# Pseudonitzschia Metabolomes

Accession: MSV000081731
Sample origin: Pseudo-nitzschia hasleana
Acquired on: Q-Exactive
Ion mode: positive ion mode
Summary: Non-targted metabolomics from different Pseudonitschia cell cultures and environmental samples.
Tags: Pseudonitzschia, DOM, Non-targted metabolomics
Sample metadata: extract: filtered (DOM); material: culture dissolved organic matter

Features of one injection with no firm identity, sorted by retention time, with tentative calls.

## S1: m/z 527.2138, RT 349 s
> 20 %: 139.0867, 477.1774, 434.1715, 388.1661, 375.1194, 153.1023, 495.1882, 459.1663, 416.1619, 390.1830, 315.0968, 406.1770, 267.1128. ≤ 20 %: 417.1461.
Precursor loses CH4O to 495.1882. By mass alone: 153.1023 C8H13N2O+, 139.0867 C7H11N2O+. Ranked ion formulas (unconfirmed): C26H31N4O8+ (score 0.33, explains 100%). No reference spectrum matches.

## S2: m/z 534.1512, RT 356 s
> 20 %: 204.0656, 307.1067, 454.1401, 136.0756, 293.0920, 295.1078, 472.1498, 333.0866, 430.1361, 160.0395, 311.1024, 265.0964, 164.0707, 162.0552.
C27H24N3O9+; most likely C27H23N3O9 as [M+H]+. No structure assigned.
Peak assignments: 472.1498 C26H22N3O6+ (CH2O3 lost); 454.1401 C26H20N3O5+ (CH4O4 lost); 333.0866 C19H13N2O4+; 311.1024 C17H15N2O4+; 295.1078 C17H15N2O3+; 293.0920 C17H13N2O3+; 265.0964 C16H13N2O2+; 204.0656 C11H10NO3+; 164.0707 C9H10NO2+; 162.0552 C9H8NO2+; 160.0395 C9H6NO2+; 136.0756 C8H10NO+

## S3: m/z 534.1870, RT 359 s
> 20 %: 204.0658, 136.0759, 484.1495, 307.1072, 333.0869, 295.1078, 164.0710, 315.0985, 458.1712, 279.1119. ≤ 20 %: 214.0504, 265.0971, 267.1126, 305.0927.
By mass alone: 136.0759 C8H10NO+. Ranked ion formulas (unconfirmed): C28H28N3O8+ (score 0.46, explains 100%). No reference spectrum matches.

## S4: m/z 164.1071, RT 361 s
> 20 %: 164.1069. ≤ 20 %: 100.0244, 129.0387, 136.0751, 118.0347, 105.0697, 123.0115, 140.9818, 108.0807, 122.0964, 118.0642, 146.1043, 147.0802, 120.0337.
C10H14NO+; most likely C10H13NO as [M+H]+. No structure assigned.

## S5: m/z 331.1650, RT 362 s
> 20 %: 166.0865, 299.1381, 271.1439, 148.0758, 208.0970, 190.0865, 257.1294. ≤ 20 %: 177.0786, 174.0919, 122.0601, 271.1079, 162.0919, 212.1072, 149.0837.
Ion formula probably C18H23N2O4+.
Peak assignments: 299.1381 C17H19N2O3+ (CH4O lost); 271.1439 C16H19N2O2+ (C2H4O2 lost); 271.1079 C15H15N2O3+ (C3H8O lost); 257.1294 C15H17N2O2+ (C3H6O2 lost); 212.1072 C14H14NO+ (C4H9NO3 lost); 208.0970 C11H14NO3+ (C7H9NO lost); 190.0865 C11H12NO2+ (C7H11NO2 lost); 177.0786 C10H11NO2+•; 174.0919 C11H12NO+ (C7H11NO3 lost); 166.0865 C9H12NO2+ (C9H11NO2 lost); 162.0919 C10H12NO+ (C8H11NO3 lost); 148.0758 C9H10NO+ (C9H13NO3 lost); 122.0601 C7H8NO+

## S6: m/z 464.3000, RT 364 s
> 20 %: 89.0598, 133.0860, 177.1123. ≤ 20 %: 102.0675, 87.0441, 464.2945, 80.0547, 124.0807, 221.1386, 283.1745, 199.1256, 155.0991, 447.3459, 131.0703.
By mass alone: 133.0860 C6H13O3+, 89.0598 C4H9O2+, 87.0441 C4H7O2+. Ranked ion formulas (unconfirmed): C26H42NO6+ (score 0.22, explains 70%). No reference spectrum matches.

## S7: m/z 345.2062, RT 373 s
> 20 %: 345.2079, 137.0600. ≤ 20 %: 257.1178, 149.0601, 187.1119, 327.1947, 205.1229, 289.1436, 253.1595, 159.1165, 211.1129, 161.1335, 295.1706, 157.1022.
C21H29O4+; most likely C21H28O4 as [M+H]+. No structure assigned.
Peak assignments: 345.2079 C21H29O4+ (precursor); 327.1947 C21H27O3+ (H2O lost); 295.1706 C20H23O2+ (CH6O2 lost); 289.1436 C17H21O4+ (C4H8 lost); 257.1178 C16H17O3+ (C5H12O lost); 253.1595 C18H21O+ (C3H8O3 lost); 205.1229 C13H17O2+ (C8H12O2 lost); 187.1119 C13H15O+ (C8H14O3 lost); 161.1335 C12H17+ (C9H12O4 lost); 159.1165 C12H15+ (C9H14O4 lost); 157.1022 C12H13+ (C9H16O4 lost); 149.0601 C9H9O2+ (C12H20O2 lost); 137.0600 C8H9O2+

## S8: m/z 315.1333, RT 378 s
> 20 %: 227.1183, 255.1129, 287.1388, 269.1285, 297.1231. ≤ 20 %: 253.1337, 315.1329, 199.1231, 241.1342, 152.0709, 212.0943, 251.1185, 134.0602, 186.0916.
Tentatively C=CC1=C(C)C(=O)NC1=Cc1[nH]c(C=O)c(CCC(=O)O)c1C or a related isomer (C17H18N2O4, [M+H]+). Class: Tetrapyrroles and derivatives.
Peak assignments: 315.1329 C17H19N2O4+ (precursor); 297.1231 C17H17N2O3+ (H2O lost); 287.1388 C16H19N2O3+ (CO lost); 269.1285 C16H17N2O2+ (CH2O2 lost); 255.1129 C15H15N2O2+ (C2H4O2 lost); 253.1337 C16H17N2O+ (CH2O3 lost); 251.1185 C16H15N2O+ (CH2O2 + H2O lost); 241.1342 C15H17N2O+ (C2H2O3 lost); 227.1183 C14H15N2O+ (C3H4O3 lost); 199.1231 C13H15N2+ (C4H4O4 lost); 152.0709 C8H10NO2+ (C9H9NO2 lost); 134.0602 C8H8NO+ (C9H11NO3 lost)
Possible structures for C17H18N2O4 [M+H]+ (probability): C=CC1=C(C)C(=O)NC1=Cc1[nH]c(C=O)c(CCC(=O)O)c1C 37%; C=CC1=C(C)C(=Cc2[nH]c(C=O)c(CCC(=O)O)c2C)NC1=O 23%; not listed 40%

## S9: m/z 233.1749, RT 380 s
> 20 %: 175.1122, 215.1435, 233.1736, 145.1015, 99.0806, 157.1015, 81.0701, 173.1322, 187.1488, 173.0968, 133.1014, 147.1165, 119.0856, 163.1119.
The ion is C12H25O4+. A better scan would help confirm this.

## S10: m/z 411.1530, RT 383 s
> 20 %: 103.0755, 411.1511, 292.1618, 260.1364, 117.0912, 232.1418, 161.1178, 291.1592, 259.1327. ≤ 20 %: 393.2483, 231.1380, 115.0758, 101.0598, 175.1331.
C20H24N2NaO6+; most likely C20H24N2O6 as [M+Na]+. No structure assigned. This ion alone may not settle the call.
Peak assignments: 411.1511 C20H24N2NaO6+ (precursor); 291.1592 C17H23O4+ (C3HN2NaO2 lost); 259.1327 C16H19O3+ (C4H5N2NaO3 lost); 231.1380 C15H19O2+ (C5H5N2NaO4 lost); 175.1331 C9H19O3+; 161.1178 C8H17O3+; 117.0912 C6H13O2+; 115.0758 C6H11O2+; 103.0755 C5H11O2+; 101.0598 C5H9O2+

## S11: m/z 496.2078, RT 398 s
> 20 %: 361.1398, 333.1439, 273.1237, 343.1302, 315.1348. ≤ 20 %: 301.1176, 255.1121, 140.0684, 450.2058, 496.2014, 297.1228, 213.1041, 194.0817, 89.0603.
C26H30N3O7+; most likely C26H29N3O7 as [M+H]+. No structure assigned. Class: Tetrapyrroles and derivatives.
Peak assignments: 361.1398 C18H21N2O6+ (C8H9NO lost); 343.1302 C18H19N2O5+ (C8H11NO2 lost); 333.1439 C17H21N2O5+ (C9H9NO2 lost); 315.1348 C17H19N2O4+ (C9H11NO3 lost); 301.1176 C16H17N2O4+ (C10H13NO3 lost); 297.1228 C17H17N2O3+ (C9H13NO4 lost); 273.1237 C15H17N2O3+; 255.1121 C15H15N2O2+; 194.0817 C10H12NO3+

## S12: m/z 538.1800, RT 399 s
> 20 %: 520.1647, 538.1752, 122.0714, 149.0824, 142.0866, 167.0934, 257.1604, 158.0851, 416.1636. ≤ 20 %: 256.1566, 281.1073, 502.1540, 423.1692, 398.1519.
By mass alone: 149.0824 C7H9N4+, 142.0866 C7H12NO2+, 122.0714 C6H8N3+. Formula: undetermined. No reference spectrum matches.

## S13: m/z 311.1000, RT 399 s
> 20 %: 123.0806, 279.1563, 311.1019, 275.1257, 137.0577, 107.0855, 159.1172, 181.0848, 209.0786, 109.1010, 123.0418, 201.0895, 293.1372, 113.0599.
Ion formula probably C15H16N2NaO4+.
Peak assignments: 311.1019 C15H16N2NaO4+ (precursor); 201.0895 C11H14NaO2+ (C4H2N2O2 lost); 159.1172 C12H15+ (C3HN2NaO4 lost); 137.0577 C6H10NaO2+ (C9H6N2O2 lost); 123.0806 C8H11O+ (C7H5N2NaO3 lost); 123.0418 C5H8NaO2+ (C10H8N2O2 lost); 113.0599 C6H9O2+ (C9H7N2NaO2 lost); 109.1010 C8H13+; 107.0855 C8H11+

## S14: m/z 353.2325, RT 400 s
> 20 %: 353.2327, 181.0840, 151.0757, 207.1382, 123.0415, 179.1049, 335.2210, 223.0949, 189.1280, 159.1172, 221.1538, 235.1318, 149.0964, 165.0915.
The ion is C20H33O5+.
Peak assignments: 353.2327 C20H33O5+ (precursor); 335.2210 C20H31O4+ (H2O lost); 221.1538 C14H21O2+ (C6H12O3 lost); 207.1382 C13H19O2+ (C7H14O3 lost); 189.1280 C13H17O+ (C7H16O4 lost); 165.0915 C10H13O2+ (C10H20O3 lost); 159.1172 C12H15+ (C8H18O5 lost); 151.0757 C9H11O2+; 149.0964 C10H13O+

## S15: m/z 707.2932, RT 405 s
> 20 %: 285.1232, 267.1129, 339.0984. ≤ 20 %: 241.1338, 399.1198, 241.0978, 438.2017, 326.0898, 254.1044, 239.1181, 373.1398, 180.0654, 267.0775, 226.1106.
Ion formula probably C36H43N4O11+.
Peak assignments: 438.2017 C24H28N3O5+; 399.1198 C20H19N2O7+; 373.1398 C19H21N2O6+; 339.0984 C18H15N2O5+; 285.1232 C16H17N2O3+; 267.1129 C16H15N2O2+; 241.1338 C15H17N2O+; 241.0978 C14H13N2O2+; 239.1181 C15H15N2O+; 180.0654 C9H10NO3+

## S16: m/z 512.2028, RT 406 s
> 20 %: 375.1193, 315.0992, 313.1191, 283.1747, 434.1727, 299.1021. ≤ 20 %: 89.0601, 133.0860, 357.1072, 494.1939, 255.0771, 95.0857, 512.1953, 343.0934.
C26H30N3O8+; most likely C26H29N3O8 as [M+H]+. No structure assigned.
Peak assignments: 494.1939 C26H28N3O7+ (H2O lost); 375.1193 C18H19N2O7+ (C8H11NO lost); 357.1072 C18H17N2O6+ (C8H13NO2 lost); 343.0934 C17H15N2O6+ (C9H15NO2 lost); 313.1191 C17H17N2O4+ (C9H13NO4 lost); 299.1021 C16H15N2O4+; 255.0771 C14H11N2O3+; 133.0860 C6H13O3+; 95.0857 C7H11+; 89.0601 C4H9O2+

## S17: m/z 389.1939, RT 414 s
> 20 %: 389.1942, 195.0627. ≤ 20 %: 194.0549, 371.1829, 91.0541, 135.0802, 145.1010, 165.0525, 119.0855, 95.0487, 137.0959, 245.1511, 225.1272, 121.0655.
Ion formula probably C20H30NaO6+.
Peak assignments: 389.1942 C20H30NaO6+ (precursor); 371.1829 C20H28NaO5+ (H2O lost); 245.1511 C14H22NaO2+ (C6H8O4 lost); 195.0627 C8H12NaO4+ (C12H18O2 lost); 165.0525 C7H10NaO3+; 145.1010 C11H13+; 137.0959 C9H13O+; 135.0802 C9H11O+; 121.0655 C8H9O+; 119.0855 C9H11+; 95.0487 C6H7O+; 91.0541 C7H7+

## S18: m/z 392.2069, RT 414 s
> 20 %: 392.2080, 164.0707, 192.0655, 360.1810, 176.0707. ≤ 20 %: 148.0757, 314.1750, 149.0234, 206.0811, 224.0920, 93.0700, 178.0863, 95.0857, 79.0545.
Ion formula probably C21H30NO6+.
Peak assignments: 392.2080 C21H30NO6+ (precursor); 360.1810 C20H26NO5+ (CH4O lost); 314.1750 C19H24NO3+ (C2H6O3 lost); 224.0920 C11H14NO4+ (C10H16O2 lost); 206.0811 C11H12NO3+ (C10H18O3 lost); 192.0655 C10H10NO3+; 178.0863 C10H12NO2+; 176.0707 C10H10NO2+; 164.0707 C9H10NO2+; 149.0234 C8H5O3+; 148.0757 C9H10NO+; 95.0857 C7H11+; 93.0700 C7H9+; 79.0545 C6H7+

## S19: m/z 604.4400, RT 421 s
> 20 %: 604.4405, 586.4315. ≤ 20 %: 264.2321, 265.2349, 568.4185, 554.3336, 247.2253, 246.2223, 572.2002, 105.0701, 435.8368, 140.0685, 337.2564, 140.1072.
Ion formula probably C35H59N2O6+. What was isolated is the M+1 isotope of that ion.

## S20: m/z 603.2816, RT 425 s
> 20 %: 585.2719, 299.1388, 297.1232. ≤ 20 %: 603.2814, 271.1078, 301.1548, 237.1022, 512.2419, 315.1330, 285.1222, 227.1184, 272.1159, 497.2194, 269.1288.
Precursor loses H2O to 585.2719. Ranked ion formulas (unconfirmed): C33H39N4O7+ (score 0.42, explains 93%). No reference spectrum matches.

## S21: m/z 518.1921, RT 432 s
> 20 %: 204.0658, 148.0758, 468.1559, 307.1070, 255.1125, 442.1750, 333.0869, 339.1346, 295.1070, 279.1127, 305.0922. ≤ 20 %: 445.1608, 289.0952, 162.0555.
Likely calcium adduct ion: CaC18H39N2O10Cl+.

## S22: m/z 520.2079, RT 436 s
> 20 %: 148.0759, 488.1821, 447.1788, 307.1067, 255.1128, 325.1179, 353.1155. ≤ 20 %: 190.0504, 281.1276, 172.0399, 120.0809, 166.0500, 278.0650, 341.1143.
C28H30N3O7+; most likely C28H29N3O7 as [M+H]+. No structure assigned.
Peak assignments: 488.1821 C27H26N3O6+ (CH4O lost); 353.1155 C22H15N3O2+•; 341.1143 C18H17N2O5+ (C10H13NO2 lost); 325.1179 C18H17N2O4+ (C10H13NO3 lost); 255.1128 C15H15N2O2+; 190.0504 C10H8NO3+; 172.0399 C10H6NO2+; 166.0500 C8H8NO3+; 148.0759 C9H10NO+; 120.0809 C8H10N+

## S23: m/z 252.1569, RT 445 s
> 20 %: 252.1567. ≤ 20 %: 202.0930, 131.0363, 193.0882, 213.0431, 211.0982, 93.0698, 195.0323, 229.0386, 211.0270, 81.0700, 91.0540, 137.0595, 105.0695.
The ion is C12H23NNaO3+. This ion alone may not settle the call.

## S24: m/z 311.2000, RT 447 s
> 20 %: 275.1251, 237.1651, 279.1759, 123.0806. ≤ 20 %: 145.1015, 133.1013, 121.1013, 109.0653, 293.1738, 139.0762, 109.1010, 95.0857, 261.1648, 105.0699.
Ion formula probably C21H27O2+. This ion alone may not settle the call.

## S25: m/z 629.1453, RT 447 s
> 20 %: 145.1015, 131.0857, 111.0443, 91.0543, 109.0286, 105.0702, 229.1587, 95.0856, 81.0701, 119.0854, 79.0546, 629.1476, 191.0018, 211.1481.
By mass alone: 145.1015 C11H13+, 131.0857 C10H11+, 119.0854 C9H11+, 111.0443 C6H7O2+, 109.0286 C6H5O2+, 105.0702 C8H9+, 95.0856 C7H11+, 91.0543 C7H7+, 81.0701 C6H9+, 79.0546 C6H7+. Ranked ion formulas (unconfirmed): C37H25O10+ (score 0.29, explains 92%); C21H35NaO18P+ (score 0.18, explains 96%). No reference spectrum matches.

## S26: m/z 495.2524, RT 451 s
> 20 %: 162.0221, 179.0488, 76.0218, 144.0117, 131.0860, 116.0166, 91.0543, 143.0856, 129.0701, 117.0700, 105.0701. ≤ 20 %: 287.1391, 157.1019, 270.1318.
C25H39N2O6S+; most likely C25H38N2O6S as [M+H]+. No structure assigned. Class: Carboxylic acids and derivatives.
Peak assignments: 287.1391 C16H19N2O3+; 270.1318 C17H20NS+; 162.0221 C5H8NO3S+; 157.1019 C12H13+; 144.0117 C5H6NO2S+; 143.0856 C11H11+; 131.0860 C10H11+; 129.0701 C10H9+; 117.0700 C9H9+; 116.0166 C4H6NOS+; 105.0701 C8H9+; 91.0543 C7H7+; 76.0218 C2H6NS+
Possible structures for C25H38N2O6S [M+H]+ (probability): Leukotriene d5, CCC=CCC=CCC=CC=CC=CC(SCC(N)C(=O)NCC(=O)O)C(O)CCCC(=O)O 18%; not listed 82%

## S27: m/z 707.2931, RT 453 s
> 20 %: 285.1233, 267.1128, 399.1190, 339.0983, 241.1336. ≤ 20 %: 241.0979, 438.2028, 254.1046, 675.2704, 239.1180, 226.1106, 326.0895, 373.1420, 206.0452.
Ion formula probably C36H43N4O11+.
Peak assignments: 438.2028 C24H28N3O5+; 399.1190 C20H19N2O7+; 339.0983 C18H15N2O5+; 285.1233 C16H17N2O3+; 267.1128 C16H15N2O2+; 241.1336 C15H17N2O+; 241.0979 C14H13N2O2+; 239.1180 C15H15N2O+; 206.0452 C10H8NO4+

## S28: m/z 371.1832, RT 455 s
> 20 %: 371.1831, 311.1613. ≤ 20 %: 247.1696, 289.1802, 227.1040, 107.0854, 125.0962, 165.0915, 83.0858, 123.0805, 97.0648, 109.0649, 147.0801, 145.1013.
C20H28NaO5+; most likely C20H28O5 as [M+Na]+. No structure assigned. This ion alone may not settle the call.
Peak assignments: 371.1831 C20H28NaO5+ (precursor); 311.1613 C18H24NaO3+ (C2H4O2 lost); 289.1802 C18H25O3+ (C2H3NaO2 lost); 247.1696 C16H23O2+ (C4H5NaO3 lost); 227.1040 C13H16NaO2+ (C7H12O3 lost); 165.0915 C10H13O2+; 147.0801 C10H11O+; 125.0962 C8H13O+; 123.0805 C8H11O+; 109.0649 C7H9O+; 107.0854 C8H11+; 97.0648 C6H9O+; 83.0858 C6H11+

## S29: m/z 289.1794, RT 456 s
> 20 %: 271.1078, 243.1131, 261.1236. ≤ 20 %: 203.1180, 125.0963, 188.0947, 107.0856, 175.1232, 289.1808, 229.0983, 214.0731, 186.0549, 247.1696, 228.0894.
Ion formula probably C18H25O3+.
